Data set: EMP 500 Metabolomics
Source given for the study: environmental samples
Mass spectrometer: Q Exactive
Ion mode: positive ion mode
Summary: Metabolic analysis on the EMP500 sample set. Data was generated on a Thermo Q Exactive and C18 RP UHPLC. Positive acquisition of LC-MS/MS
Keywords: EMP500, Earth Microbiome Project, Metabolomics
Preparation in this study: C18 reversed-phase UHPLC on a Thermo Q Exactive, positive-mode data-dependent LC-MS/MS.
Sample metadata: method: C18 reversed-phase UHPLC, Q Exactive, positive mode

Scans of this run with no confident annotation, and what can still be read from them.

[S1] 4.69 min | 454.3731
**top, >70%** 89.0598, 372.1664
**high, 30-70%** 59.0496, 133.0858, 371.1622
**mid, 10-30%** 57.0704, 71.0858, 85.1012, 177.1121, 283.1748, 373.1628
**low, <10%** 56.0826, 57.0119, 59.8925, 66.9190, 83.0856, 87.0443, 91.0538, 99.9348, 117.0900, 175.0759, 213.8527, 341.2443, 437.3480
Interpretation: Tentatively CCCCCCCCCCCOCCOCCOCCOCCOCCOCCO or a related isomer (C23H48O7, [M+NH4]+). Estimated probability 0.51.
Chance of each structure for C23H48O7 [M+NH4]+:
  37% CCCCCCCCCCCOCCOCCOCCOCCOCCOCCO
  7% CCCCCCC(CCCC)OCCOCCOCCOCCOCCOCCO
  4% CCCCCCCCCCCCOCC(O)COCCOCCOCCOCCO
  4% CCCCCCOCCOCCOCCOCCOCCOCCOCCCCC
  4% CCCCCCCCCCCCOCCCOCCOCCOCC(O)OCCO
  44% none of these
Peak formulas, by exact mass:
  57.0704 = C4H9+
  59.0496 = C3H7O+
  71.0858 = C5H11+
  83.0856 = C6H11+
  85.1012 = C6H13+
  87.0443 = C4H7O2+
  89.0598 = C4H9O2+
  91.0538 = C7H7+
  117.0900 = C6H13O2+
  177.1121 = C8H17O4+
  283.1748 = C12H27O7+
  437.3480 = C23H49O7+ loss of NH3

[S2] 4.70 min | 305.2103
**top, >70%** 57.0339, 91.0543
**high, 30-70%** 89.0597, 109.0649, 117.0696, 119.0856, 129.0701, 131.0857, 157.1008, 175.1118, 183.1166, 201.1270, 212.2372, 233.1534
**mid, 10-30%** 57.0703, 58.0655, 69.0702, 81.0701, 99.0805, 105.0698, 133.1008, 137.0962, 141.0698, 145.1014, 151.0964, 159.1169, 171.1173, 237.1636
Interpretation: Tentatively the lipid FA 18:5;O methyl ester (C19H28O3, [M+H]+). Estimated probability 0.51.
Peak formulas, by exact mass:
  57.0339 = C3H5O+
  57.0703 = C4H9+
  69.0702 = C5H9+
  81.0701 = C6H9+
  91.0543 = C7H7+
  99.0805 = C6H11O+
  105.0698 = C8H9+
  109.0649 = C7H9O+
  117.0696 = C9H9+
  119.0856 = C9H11+
  129.0701 = C10H9+
  131.0857 = C10H11+
  137.0962 = C9H13O+
  141.0698 = C11H9+
  145.1014 = C11H13+
  157.1008 = C12H13+
  159.1169 = C12H15+
  171.1173 = C13H15+
  175.1118 = C12H15O+
  201.1270 = C14H17O+
  233.1534 = C15H21O2+ loss of C4H8O
  237.1636 = C18H21+ loss of CH8O3

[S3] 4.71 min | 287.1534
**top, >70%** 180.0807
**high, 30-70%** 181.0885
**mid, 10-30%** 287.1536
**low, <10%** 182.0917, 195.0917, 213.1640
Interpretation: Likely formula C20H18N2 ([M+H]+, ion C20H19N2+). Estimated probability 0.72.
Peak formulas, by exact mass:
  180.0807 = C13H10N+
  181.0885 = C13H11N+•
  287.1536 = C20H19N2+ (precursor)
